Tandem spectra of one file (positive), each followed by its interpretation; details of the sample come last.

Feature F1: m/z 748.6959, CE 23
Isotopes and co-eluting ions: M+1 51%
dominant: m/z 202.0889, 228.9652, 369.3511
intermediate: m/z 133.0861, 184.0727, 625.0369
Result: Tentative composition C51H90NO2+. A better scan would help confirm this. Some main peaks are unassigned, so the spectrum may be mixed. It comes off at 13.0 min.

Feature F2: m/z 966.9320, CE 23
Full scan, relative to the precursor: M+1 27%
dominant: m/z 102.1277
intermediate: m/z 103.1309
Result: Tentative composition C61H122NO6+. What was isolated is the M+2 isotope of that ion. Estimated probability 0.74. It comes off at 12.9 min.

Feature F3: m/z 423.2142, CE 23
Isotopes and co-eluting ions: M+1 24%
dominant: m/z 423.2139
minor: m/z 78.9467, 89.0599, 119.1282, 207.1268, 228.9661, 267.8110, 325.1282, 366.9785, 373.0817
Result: Tentative composition C24H32NaO5+. Another ion of the same compound would help confirm this. It comes off at 13.0 min.

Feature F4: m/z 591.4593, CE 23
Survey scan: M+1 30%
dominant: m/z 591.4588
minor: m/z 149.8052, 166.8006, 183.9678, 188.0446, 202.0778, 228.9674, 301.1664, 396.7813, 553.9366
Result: The ion is C34H64NaO6+. Another ion of the same compound would help confirm this. It comes off at 12.9 min.

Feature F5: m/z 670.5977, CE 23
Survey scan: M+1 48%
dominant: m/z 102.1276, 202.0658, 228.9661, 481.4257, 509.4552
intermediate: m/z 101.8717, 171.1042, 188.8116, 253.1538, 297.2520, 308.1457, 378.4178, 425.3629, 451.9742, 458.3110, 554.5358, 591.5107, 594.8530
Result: Tentative composition C40H80NO6+. It comes off at 13.0 min.

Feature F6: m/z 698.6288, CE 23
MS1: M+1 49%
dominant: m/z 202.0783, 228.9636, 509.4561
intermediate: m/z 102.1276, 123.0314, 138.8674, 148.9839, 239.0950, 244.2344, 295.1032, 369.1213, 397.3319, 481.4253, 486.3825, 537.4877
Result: The ion is C42H84NO6+. It comes off at 12.9 min.

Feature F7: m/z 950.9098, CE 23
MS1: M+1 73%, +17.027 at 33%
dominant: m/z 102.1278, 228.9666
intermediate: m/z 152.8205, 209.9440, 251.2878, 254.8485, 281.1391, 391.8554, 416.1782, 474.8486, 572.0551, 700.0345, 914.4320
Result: Tentative composition C60H120NO6+. Some main peaks are unassigned, so the spectrum may be mixed. It comes off at 13.0 min.

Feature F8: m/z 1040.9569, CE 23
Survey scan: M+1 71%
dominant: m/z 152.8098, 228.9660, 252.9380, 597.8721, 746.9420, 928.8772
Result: Tentative composition C67H126NO6+. It comes off at 13.0 min.

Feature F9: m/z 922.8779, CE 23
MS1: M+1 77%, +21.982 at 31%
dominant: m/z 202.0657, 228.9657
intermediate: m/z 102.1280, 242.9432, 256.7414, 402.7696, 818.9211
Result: Tentative composition C58H116NO6+. Some main peaks are unassigned, so the spectrum may be mixed. It comes off at 13.0 min.

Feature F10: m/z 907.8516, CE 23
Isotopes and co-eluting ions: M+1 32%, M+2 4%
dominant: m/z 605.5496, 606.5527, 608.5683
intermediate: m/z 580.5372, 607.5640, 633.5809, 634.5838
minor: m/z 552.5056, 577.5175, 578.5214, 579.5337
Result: The ion is C57H112NO6+. What was isolated is the M+1 isotope of that ion. It comes off at 13.0 min.

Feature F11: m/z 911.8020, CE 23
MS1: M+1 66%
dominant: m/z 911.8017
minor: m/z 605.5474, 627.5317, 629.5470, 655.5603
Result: Tentative composition C57H108NaO6+. It comes off at 13.0 min.
Peak assignments: 911.8017 = C57H108NaO6+ (precursor); 629.5470 = C39H74NaO4+; 627.5317 = C39H72NaO4+; 605.5474 = C37H74NaO4+

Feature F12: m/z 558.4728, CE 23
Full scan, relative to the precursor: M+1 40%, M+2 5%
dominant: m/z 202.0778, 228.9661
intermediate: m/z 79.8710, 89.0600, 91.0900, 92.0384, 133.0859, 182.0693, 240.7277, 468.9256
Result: The ion is C32H64NO6+. A better scan would help confirm this. It comes off at 12.9 min.

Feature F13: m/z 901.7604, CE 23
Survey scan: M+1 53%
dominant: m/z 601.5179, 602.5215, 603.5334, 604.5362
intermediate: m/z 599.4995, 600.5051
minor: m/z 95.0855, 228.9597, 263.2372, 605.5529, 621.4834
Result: The ion is C55H106KO6+. Another ion of the same compound would help confirm this. It comes off at 13.0 min.

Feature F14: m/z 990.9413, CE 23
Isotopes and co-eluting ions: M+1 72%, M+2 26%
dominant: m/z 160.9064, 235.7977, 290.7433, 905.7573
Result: Tentative composition C63H124NO6+. Some main peaks are unassigned, so the spectrum may be mixed. It comes off at 13.0 min.

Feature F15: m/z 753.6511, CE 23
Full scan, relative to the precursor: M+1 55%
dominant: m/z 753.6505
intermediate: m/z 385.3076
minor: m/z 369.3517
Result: Tentatively the lipid CE 24:3 (C51H86O2, [M+Na]+). Estimated probability 0.63. It comes off at 13.0 min.
Peak assignments: 753.6505 = C51H86NaO2+ (precursor); 385.3076 = C24H42NaO2+; 369.3517 = C27H45+

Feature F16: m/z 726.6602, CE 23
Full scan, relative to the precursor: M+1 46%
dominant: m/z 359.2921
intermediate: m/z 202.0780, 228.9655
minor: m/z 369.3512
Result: The ion is C44H88NO6+. A better scan would help confirm this. It comes off at 12.9 min.

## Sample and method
Organism or sample type: Homo sapiens
Mass spectrometer: Thermo Orbitrap Exploris 240
Study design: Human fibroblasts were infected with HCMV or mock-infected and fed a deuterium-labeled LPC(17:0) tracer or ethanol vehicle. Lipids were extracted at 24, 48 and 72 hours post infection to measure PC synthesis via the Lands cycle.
Material: cultured fibroblast cells
Time: 72 hours post infection
Treatment: mock infection
Strain: HFF-hTERT fibroblasts
Sample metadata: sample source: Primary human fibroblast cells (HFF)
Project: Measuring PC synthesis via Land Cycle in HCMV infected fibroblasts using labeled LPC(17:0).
